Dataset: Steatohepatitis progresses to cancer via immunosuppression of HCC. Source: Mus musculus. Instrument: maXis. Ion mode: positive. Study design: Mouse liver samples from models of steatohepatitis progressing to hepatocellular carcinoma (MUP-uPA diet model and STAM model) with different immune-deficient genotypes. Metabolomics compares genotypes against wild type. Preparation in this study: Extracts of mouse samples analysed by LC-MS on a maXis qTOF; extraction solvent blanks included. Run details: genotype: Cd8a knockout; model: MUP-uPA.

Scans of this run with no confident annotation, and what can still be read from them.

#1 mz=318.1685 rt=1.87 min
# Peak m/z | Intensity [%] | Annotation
86.0971 | 33 | C5H12N+
87.0540 | 14 | C3H7N2O+
116.0723 | 18 | C5H10NO2+
132.1027 | 80 | C6H14NO2+
141.0673 | 24 | C6H9N2O2+
143.1211 | 20 | 
159.0788 | 61 | C6H11N2O3+
173.1304 | 32 | C8H17N2O2+
186.0894 | 32 | C7H12N3O3+
187.0735 | 100 | C7H11N2O4+
188.0735 | 35 | C11H10NO2+
189.0893 | 18 | C7H13N2O4+
201.1270 | 15 | 
217.1381 | 12 | 
254.1570 | 15 | 
300.0983 | 16 | 
302.1707 | 14 | 
318.1646 | 22 | C13H24N3O6+ precursor
Ion C13H24N3O6+, likely [M+H]+ of C13H23N3O6; structure open. A better scan would help confirm this. (p = 0.79)

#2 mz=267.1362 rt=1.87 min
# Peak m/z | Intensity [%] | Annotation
86.0959 | 8 | C5H12N+
110.0739 | 9 | 
120.0116 | 48 | 
120.0826 | 28 | C8H10N+
129.1044 | 9 | C6H13N2O+
136.0801 | 10 | 
148.1131 | 10 | C10H14N+
156.0815 | 14 | C11H10N+
166.0872 | 62 | C9H12NO2+
184.0812 | 8 | 
202.0937 | 9 | 
221.1351 | 12 | 
230.0882 | 23 | 
248.0982 | 22 | 
249.0821 | 14 | 
249.1268 | 19 | C13H17N2O3+ loss of H2O
258.1477 | 9 | 
267.1360 | 100 | C13H19N2O4+ precursor
[M+H]+ of C13H18N2O4; a weak lead is H-Thr-Phe-OH, CC(O)C(N)C(=O)NC(Cc1ccccc1)C(=O)O or something close to it. A better scan would help confirm this. (p = 0.51).
Candidates for C13H18N2O4 [M+H]+, with the chance of each: 0.23 H-Thr-Phe-OH, CC(O)C(N)C(=O)NC(Cc1ccccc1)C(=O)O | 0.77 none of these

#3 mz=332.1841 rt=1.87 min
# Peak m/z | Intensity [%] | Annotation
86.0962 | 100 | C5H12N+
116.0706 | 14 | C5H10NO2+
173.0971 | 11 | C12H13O+
175.0931 | 12 | 
185.1682 | 50 | C10H21N2O+
187.1109 | 15 | 
200.1039 | 22 | C8H14N3O3+
201.0887 | 30 | C8H13N2O4+
203.1409 | 18 | C9H19N2O3+
213.1626 | 74 | C11H21N2O2+
214.1206 | 14 | C9H16N3O3+
215.1057 | 18 | C9H15N2O4+
215.1436 | 24 | 
221.0924 | 16 | C11H13N2O3+
243.1360 | 21 | C11H19N2O4+ loss of C3H7NO2
314.1765 | 11 | C14H24N3O5+ loss of H2O
314.2081 | 16 | 
332.1836 | 45 | C14H26N3O6+ precursor
Ion C14H26N3O6+, likely [M+H]+ of C14H25N3O6; structure open. A better scan would help confirm this. (p = 0.85)

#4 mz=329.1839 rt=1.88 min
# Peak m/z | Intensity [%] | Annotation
86.0968 | 58 | C5H12N+
116.0723 | 30 | C5H10NO2+
124.0752 | 12 | 
127.0893 | 17 | C6H11N2O+
132.1053 | 21 | 
141.1048 | 15 | C7H13N2O+
152.0748 | 13 | 
185.1363 | 15 | 
185.1655 | 32 | C10H21N2O+
186.1258 | 100 | C8H16N3O2+
187.1087 | 14 | C8H15N2O3+
200.1064 | 21 | 
213.1267 | 12 | C10H17N2O3+
213.1612 | 44 | C11H21N2O2+
214.1213 | 72 | C9H16N3O3+
215.1038 | 20 | C9H15N2O4+
311.2969 | 31 | 
313.1930 | 16 | 
Tentative composition C14H25N4O5+. A better scan would help confirm this. (p = 0.66).
Candidates for C14H24N4O5 [M+H]+, with the chance of each: 0.12 Asn-Val-Pro, CC(C)C(NC(=O)C(N)CC(N)=O)C(=O)N1CCCC1C(=O)O | 0.88 none of these

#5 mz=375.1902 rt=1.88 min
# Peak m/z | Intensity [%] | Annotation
84.0808 | 25 | C5H10N+
86.0967 | 78 | C5H12N+
132.1050 | 34 | 
147.0779 | 63 | C5H11N2O3+
191.1046 | 21 | C7H15N2O4+
215.1413 | 27 | C10H19N2O3+
217.0856 | 25 | 
217.1230 | 25 | 
226.0863 | 24 | 
244.0966 | 57 | 
245.0771 | 27 | C9H13N2O6+
294.1443 | 22 | 
356.2012 | 20 | 
357.1735 | 57 | 
373.2015 | 27 | 
373.2470 | 20 | 
373.2829 | 25 | 
375.1912 | 100 | C15H27N4O7+ precursor
Ion C15H27N4O7+, likely [M+H]+ of C15H26N4O7; structure open. A better scan would help confirm this. (p = 0.84)

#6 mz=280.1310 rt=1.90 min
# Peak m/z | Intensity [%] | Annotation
114.0543 | 12 | C5H8NO2+
116.0702 | 18 | C5H10NO2+
120.0822 | 87 | C8H10N+
125.1320 | 13 | 
130.0877 | 15 | C6H12NO2+
137.0793 | 13 | 
162.0953 | 18 | 
166.0868 | 100 | C9H12NO2+
175.0882 | 24 | C10H11N2O+
199.1096 | 14 | C9H15N2O3+ loss of C4H3NO
200.0733 | 41 | C12H10NO2+ loss of CH8N2O2
221.0951 | 24 | C11H13N2O3+ loss of C2H5NO
234.1375 | 14 | 
235.1142 | 31 | 
244.1413 | 19 | 
246.0859 | 23 | 
263.1024 | 16 | C13H15N2O4+ loss of NH3
280.1296 | 68 | C13H18N3O4+ precursor
[M+H]+ of C13H17N3O4; a weak lead is asparaginyl-phenylalanine, NC(=O)CC(N)C(=O)NC(Cc1ccccc1)C(=O)O or something close to it. (p = 0.58).
Candidates for C13H17N3O4 [M+H]+, with the chance of each: 0.22 asparaginyl-phenylalanine, NC(=O)CC(N)C(=O)NC(Cc1ccccc1)C(=O)O | 0.78 none of these

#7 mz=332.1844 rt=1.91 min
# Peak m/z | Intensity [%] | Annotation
86.0961 | 100 | C5H12N+
116.0714 | 22 | C5H10NO2+
132.1040 | 55 | C6H14NO2+
155.0826 | 22 | C7H11N2O2+
173.0951 | 22 | 
175.0872 | 24 | C10H11N2O+
185.1664 | 71 | C10H21N2O+
186.1254 | 49 | C8H16N3O2+
187.1110 | 55 | 
200.1029 | 40 | C8H14N3O3+
201.0911 | 62 | C13H13O2+
203.1427 | 35 | 
213.1611 | 75 | C11H21N2O2+
214.1222 | 39 | 
215.1061 | 43 | 
217.1185 | 25 | C9H17N2O4+
221.0930 | 63 | C11H13N2O3+
332.1812 | 35 | C14H26N3O6+ precursor
Ion C14H26N3O6+, likely [M+H]+ of C14H25N3O6; structure open. A better scan would help confirm this. (p = 0.83)

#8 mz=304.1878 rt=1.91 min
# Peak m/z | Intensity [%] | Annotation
86.0961 | 54 | C5H12N+
102.0921 | 27 | C5H12NO+
110.0734 | 100 | 
114.0906 | 35 | C6H12NO+
116.0701 | 29 | C5H10NO2+
129.1021 | 28 | C6H13N2O+
132.1042 | 20 | C6H14NO2+
145.1012 | 66 | C11H13+
159.1153 | 93 | C7H15N2O2+
173.0938 | 57 | C7H13N2O3+
184.0991 | 17 | C9H14NO3+
185.1683 | 83 | 
187.1096 | 83 | C8H15N2O3+
188.1130 | 25 | 
189.1208 | 26 | 
213.1631 | 93 | C11H21N2O2+ loss of C2H5NO3
302.2052 | 39 | 
304.1859 | 44 | C13H26N3O5+ precursor
Ion C13H26N3O5+, likely [M+H]+ of C13H25N3O5; structure open. (p = 0.77)
